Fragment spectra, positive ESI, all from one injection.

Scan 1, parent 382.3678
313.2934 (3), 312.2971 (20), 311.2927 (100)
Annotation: Best ion formula, uncertain: C24H48NO2+. RT = 9.3 min.
Peak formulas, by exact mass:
311.2927 C20H39O2+

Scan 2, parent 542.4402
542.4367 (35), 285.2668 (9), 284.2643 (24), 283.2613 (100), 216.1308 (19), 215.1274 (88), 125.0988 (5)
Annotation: Best ion formula, uncertain: C31H60NO6+. RT = 8.7 min.
Peak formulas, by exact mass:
215.1274 C11H19O4+
283.2613 C18H35O2+
542.4367 C31H60NO6+ precursor
Possible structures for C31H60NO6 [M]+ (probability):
CCCCCCCCCCCCCCCC(=O)OCC[N+](C)(C)CCOC(=O)CCCCCCCC(=O)O (in silico), p=15%
none of these, p=85%

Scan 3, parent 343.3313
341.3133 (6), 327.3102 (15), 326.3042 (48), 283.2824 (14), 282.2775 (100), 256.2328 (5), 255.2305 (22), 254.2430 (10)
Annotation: Likely formula C20H42N2O2 ([M+H]+, ion C20H43N2O2+). RT = 7.3 min.
Peak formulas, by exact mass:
255.2305 C16H31O2+
282.2775 C18H36NO+
326.3042 C20H40NO2+
Possible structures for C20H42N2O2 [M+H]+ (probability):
N-[2-(2-hydroxyethylamino)ethyl]hexadecanamide, CCCCCCCCCCCCCCCC(=O)NCCNCCO, p=30%
CCCCCCCCCCCCCCCC(=O)N(CCN)CCO (in silico), p=9%
none of these, p=61%

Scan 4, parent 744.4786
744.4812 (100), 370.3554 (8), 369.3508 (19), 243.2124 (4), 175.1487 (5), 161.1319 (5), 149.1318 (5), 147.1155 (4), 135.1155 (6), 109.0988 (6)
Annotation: Tentative formulas, best first: C37H72NNaO10P+ (100% of fragment height). RT = 11.9 min

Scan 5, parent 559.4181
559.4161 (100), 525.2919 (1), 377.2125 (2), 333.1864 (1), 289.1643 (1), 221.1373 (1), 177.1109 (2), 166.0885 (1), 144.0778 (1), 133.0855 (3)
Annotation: Likely formula C29H60O8 ([M+Na]+, ion C29H60NaO8+). RT = 9.9 min.
Peak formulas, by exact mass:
333.1864 C14H30NaO7+
377.2125 C16H34NaO8+
559.4161 C29H60NaO8+ precursor
Possible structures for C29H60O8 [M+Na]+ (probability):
CCCCCCCCCCCCCOCCOCCOCCOCCOCCOCCOCCOCC, p=36%
CCCCCCCCCCCCCCCOCCOCCOCCOCCOCCOCCOCCO, p=15%
CCCCCCCCCCCCOCCOCCOCCOCCOCCCCCOCCOCCO, p=4%
none of these, p=45%

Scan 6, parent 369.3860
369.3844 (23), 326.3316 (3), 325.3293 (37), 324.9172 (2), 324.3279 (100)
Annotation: Likely Stearamidopropyl dimethylamine, CCCCCCCCCCCCCCCCCC(=O)NCCCN(C)C or a close isomer (C23H48N2O, [M+H]+). Class: Fatty Acyls. RT = 8.4 min.
Peak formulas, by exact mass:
324.3279 C21H42NO+
369.3844 C23H49N2O+ precursor
Possible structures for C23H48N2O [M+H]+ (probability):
Stearamidopropyl dimethylamine, CCCCCCCCCCCCCCCCCC(=O)NCCCN(C)C, p=80%
none of these, p=20%

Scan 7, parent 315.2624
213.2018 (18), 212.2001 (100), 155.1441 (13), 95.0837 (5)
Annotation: Tentatively 2-[3-(decanoylamino)propyl-dimethylazaniumyl]acetate, CCCCCCCCCC(=O)NCCC[N+](C)(C)CC(=O)[O-] (C17H34N2O3, [M+H]+). RT = 5.1 min.
Peak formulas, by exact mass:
95.0837 C7H11+
155.1441 C10H19O+
212.2001 C13H26NO+
Possible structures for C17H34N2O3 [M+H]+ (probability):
2-[3-(decanoylamino)propyl-dimethylazaniumyl]acetate, CCCCCCCCCC(=O)NCCC[N+](C)(C)CC(=O)[O-], p=54%
none of these, p=46%

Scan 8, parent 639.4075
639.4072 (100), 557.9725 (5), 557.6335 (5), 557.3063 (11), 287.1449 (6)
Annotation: Best ion formula, uncertain: C33H60NaO10+. RT = 8.1 min

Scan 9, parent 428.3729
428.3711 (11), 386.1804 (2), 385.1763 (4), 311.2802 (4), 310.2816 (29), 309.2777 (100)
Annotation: [M]+ of C25H50NO4; a weak lead is CCCCCCCCC=CCCCCCCCC(=O)OCC[N+](C)(CCO)CCO or something close to it. RT = 8.2 min.
Peak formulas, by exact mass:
309.2777 C20H37O2+
428.3711 C25H50NO4+ precursor
Possible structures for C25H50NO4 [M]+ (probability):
CCCCCCCCC=CCCCCCCCC(=O)OCC[N+](C)(CCO)CCO, p=59%
none of these, p=41%

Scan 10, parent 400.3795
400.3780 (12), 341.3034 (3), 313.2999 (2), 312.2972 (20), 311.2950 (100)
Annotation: [M]+ of C24H50NO3; a weak lead is 2-hydroxyethyl-dimethyl-(2-octadecanoyloxyethyl)azanium, CCCCCCCCCCCCCCCCCC(=O)OCC[N+](C)(C)CCO or something close to it. RT = 8.9 min.
Peak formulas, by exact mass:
311.2950 C20H39O2+
400.3780 C24H50NO3+ precursor
Possible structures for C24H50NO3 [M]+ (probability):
2-hydroxyethyl-dimethyl-(2-octadecanoyloxyethyl)azanium, CCCCCCCCCCCCCCCCCC(=O)OCC[N+](C)(C)CCO, p=59%
none of these, p=41%

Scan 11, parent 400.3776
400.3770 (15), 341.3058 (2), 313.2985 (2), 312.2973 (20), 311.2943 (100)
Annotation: [M]+ of C24H50NO3; a weak lead is 2-hydroxyethyl-dimethyl-(2-octadecanoyloxyethyl)azanium, CCCCCCCCCCCCCCCCCC(=O)OCC[N+](C)(C)CCO or something close to it. RT = 9.1 min.
Peak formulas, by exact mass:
311.2943 C20H39O2+
400.3770 C24H50NO3+ precursor
Possible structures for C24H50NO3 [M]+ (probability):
2-hydroxyethyl-dimethyl-(2-octadecanoyloxyethyl)azanium, CCCCCCCCCCCCCCCCCC(=O)OCC[N+](C)(C)CCO, p=59%
none of these, p=41%

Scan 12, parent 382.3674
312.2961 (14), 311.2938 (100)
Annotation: Best ion formula, uncertain: C24H48NO2+. RT = 9.3 min.
Peak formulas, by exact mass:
311.2938 C20H39O2+

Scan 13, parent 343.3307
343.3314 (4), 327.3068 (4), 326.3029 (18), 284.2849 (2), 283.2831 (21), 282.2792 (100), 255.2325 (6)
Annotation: Likely formula C20H42N2O2 ([M+H]+, ion C20H43N2O2+). RT = 7.4 min.
Peak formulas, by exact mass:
255.2325 C16H31O2+
282.2792 C18H36NO+
326.3029 C20H40NO2+
343.3314 C20H43N2O2+ precursor
Possible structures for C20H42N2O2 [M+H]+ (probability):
N-[2-(2-hydroxyethylamino)ethyl]hexadecanamide, CCCCCCCCCCCCCCCC(=O)NCCNCCO, p=30%
CCCCCCCCCCCCCCCC(=O)N(CCN)CCO (in silico), p=9%
none of these, p=61%

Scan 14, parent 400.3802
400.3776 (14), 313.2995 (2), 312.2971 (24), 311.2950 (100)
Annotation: [M]+ of C24H50NO3; a weak lead is 2-hydroxyethyl-dimethyl-(2-octadecanoyloxyethyl)azanium, CCCCCCCCCCCCCCCCCC(=O)OCC[N+](C)(C)CCO or something close to it. RT = 8.9 min.
Peak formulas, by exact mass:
311.2950 C20H39O2+
400.3776 C24H50NO3+ precursor
Possible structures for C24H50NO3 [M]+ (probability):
2-hydroxyethyl-dimethyl-(2-octadecanoyloxyethyl)azanium, CCCCCCCCCCCCCCCCCC(=O)OCC[N+](C)(C)CCO, p=59%
none of these, p=41%

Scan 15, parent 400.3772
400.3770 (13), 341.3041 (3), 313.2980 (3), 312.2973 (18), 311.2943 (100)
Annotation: [M]+ of C24H50NO3; a weak lead is 2-hydroxyethyl-dimethyl-(2-octadecanoyloxyethyl)azanium, CCCCCCCCCCCCCCCCCC(=O)OCC[N+](C)(C)CCO or something close to it. RT = 8.9 min.
Peak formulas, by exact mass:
311.2943 C20H39O2+
400.3770 C24H50NO3+ precursor
Possible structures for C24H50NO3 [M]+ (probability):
2-hydroxyethyl-dimethyl-(2-octadecanoyloxyethyl)azanium, CCCCCCCCCCCCCCCCCC(=O)OCC[N+](C)(C)CCO, p=59%
none of these, p=41%

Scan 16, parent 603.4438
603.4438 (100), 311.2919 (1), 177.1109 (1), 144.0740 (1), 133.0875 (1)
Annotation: Likely formula C31H64O9 ([M+Na]+, ion C31H64NaO9+). This scan alone may not settle the call. RT = 9.8 min.
Peak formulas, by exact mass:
311.2919 C20H39O2+
603.4438 C31H64NaO9+ precursor
Possible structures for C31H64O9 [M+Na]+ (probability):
CCCCCCCCCCCCCCCOCCOCCOCCOCCOCCOCCOCCOCCO, p=20%
CCCCCCCCCCCCCOCCOCCOCCOCCOCCOCCOCCOCCOCC, p=12%
CCCCCCCCCCCCOCC(C)OCC(C)OCC(C)OCCOCCOCCOCCOCCO, p=3%
none of these, p=65%

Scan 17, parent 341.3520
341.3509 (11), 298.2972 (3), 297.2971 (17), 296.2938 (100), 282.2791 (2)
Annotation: Likely N-[3-(dimethylamino)propyl]hexadecanamide, CCCCCCCCCCCCCCCC(=O)NCCCN(C)C or a close isomer (C21H44N2O, [M+H]+). Class: Fatty Acyls. RT = 7.6 min.
Peak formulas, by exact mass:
296.2938 C19H38NO+
341.3509 C21H45N2O+ precursor
Possible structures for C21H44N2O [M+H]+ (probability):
N-[3-(dimethylamino)propyl]hexadecanamide, CCCCCCCCCCCCCCCC(=O)NCCCN(C)C, p=71%
none of these, p=29%

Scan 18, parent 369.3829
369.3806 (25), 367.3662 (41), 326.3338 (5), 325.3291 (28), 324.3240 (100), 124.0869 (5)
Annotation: Likely Stearamidopropyl dimethylamine, CCCCCCCCCCCCCCCCCC(=O)NCCCN(C)C or a close isomer (C23H48N2O, [M+H]+). RT = 8.7 min.
Peak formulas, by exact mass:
324.3240 C21H42NO+
369.3806 C23H49N2O+ precursor
Possible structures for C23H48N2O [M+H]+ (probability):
Stearamidopropyl dimethylamine, CCCCCCCCCCCCCCCCCC(=O)NCCCN(C)C, p=79%
none of these, p=21%

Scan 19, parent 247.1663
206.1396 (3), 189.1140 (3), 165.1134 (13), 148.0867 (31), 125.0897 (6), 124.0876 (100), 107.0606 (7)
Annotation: Best ion formula, uncertain: C12H19N6+. RT = 14.3 min.
Peak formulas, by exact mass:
107.0606 C6H7N2+
124.0876 C6H10N3+
148.0867 C8H10N3+
165.1134 C8H13N4+

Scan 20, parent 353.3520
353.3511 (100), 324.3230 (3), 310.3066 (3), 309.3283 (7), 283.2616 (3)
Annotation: Likely formula C22H44N2O ([M+H]+, ion C22H45N2O+). This scan alone may not settle the call. RT = 8.6 min.
Peak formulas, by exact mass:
309.3283 C20H41N2+
310.3066 C20H40NO+
324.3230 C21H42NO+
353.3511 C22H45N2O+ precursor
Possible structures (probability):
2-(2-heptadecyl-4,5-dihydroimidazol-1-yl)ethanol, CCCCCCCCCCCCCCCCCC1=NCCN1CCO as [M+H]+, p=31%
CCCCCCCCCCCCCCCC1=NCC[N+]1(CC)CCO as [M]+, p=3%
none of these, p=66%

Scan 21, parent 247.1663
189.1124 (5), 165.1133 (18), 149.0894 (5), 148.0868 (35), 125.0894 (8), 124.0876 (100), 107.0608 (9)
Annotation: Best ion formula, uncertain: C12H19N6+. RT = 14.2 min.
Peak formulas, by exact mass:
107.0608 C6H7N2+
124.0876 C6H10N3+
148.0868 C8H10N3+
165.1133 C8H13N4+
189.1124 C10H13N4+

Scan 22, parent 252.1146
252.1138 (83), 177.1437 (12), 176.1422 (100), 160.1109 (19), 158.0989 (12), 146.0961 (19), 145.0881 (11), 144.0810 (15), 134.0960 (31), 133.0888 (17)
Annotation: Tentative formulas, best first: C14H19ClNO+ (72% of fragment height). RT = 14.2 min

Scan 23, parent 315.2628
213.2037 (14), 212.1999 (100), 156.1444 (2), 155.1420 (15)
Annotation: Tentatively 2-[3-(decanoylamino)propyl-dimethylazaniumyl]acetate, CCCCCCCCCC(=O)NCCC[N+](C)(C)CC(=O)[O-] (C17H34N2O3, [M+H]+). RT = 5.1 min.
Peak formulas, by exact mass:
155.1420 C10H19O+
212.1999 C13H26NO+
Possible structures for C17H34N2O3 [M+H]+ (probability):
2-[3-(decanoylamino)propyl-dimethylazaniumyl]acetate, CCCCCCCCCC(=O)NCCC[N+](C)(C)CC(=O)[O-], p=54%
none of these, p=46%

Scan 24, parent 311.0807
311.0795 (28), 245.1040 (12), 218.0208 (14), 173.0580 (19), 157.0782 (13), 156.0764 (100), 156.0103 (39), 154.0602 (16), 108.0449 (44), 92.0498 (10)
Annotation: Likely Sulfadimethoxine, COc1cc(NS(=O)(=O)c2ccc(N)cc2)nc(OC)n1 (C12H14N4O4S, [M+H]+). RT = 4.3 min.
Peak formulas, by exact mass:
92.0498 C6H6N+ (*c1ccc(N)cc1)
108.0449 C6H6NO+
154.0602 C6H8N3O2+ (*Nc1cc(OC)nc(OC)n1)
156.0103 C6H6NO2S+ (*S(=O)(=O)c1ccc(N)cc1)
156.0764 C6H10N3O2+ (*Nc1cc(OC)nc(OC)n1)
245.1040 C12H13N4O2+
311.0795 C12H15N4O4S+ precursor
Possible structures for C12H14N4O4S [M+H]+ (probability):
Sulfadimethoxine, COc1cc(NS(=O)(=O)c2ccc(N)cc2)nc(OC)n1, p=78%
sulphamoprine, COc1cc(OC)nc(NS(=O)(=O)c2ccc(N)cc2)n1, p=9%
Sulfadoxine, COc1ncnc(NS(=O)(=O)c2ccc(N)cc2)c1OC, p=5%
none of these, p=8%

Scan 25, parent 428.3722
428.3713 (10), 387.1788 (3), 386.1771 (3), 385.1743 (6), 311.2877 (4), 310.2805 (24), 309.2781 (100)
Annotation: Best ion formula, uncertain: C25H50NO4+. This scan alone may not settle the call. RT = 8.1 min.
Peak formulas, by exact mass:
309.2781 C20H37O2+
428.3713 C25H50NO4+ precursor

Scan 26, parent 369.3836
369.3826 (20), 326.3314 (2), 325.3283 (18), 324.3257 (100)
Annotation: Likely Stearamidopropyl dimethylamine, CCCCCCCCCCCCCCCCCC(=O)NCCCN(C)C or a close isomer (C23H48N2O, [M+H]+). RT = 8.3 min.
Peak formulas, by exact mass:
324.3257 C21H42NO+
369.3826 C23H49N2O+ precursor
Possible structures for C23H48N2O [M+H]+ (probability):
Stearamidopropyl dimethylamine, CCCCCCCCCCCCCCCCCC(=O)NCCCN(C)C, p=80%
none of these, p=20%

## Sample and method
Study organism: Homo sapiens
MS platform: maXis
Run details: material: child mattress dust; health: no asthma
Dataset: Mattress Dust
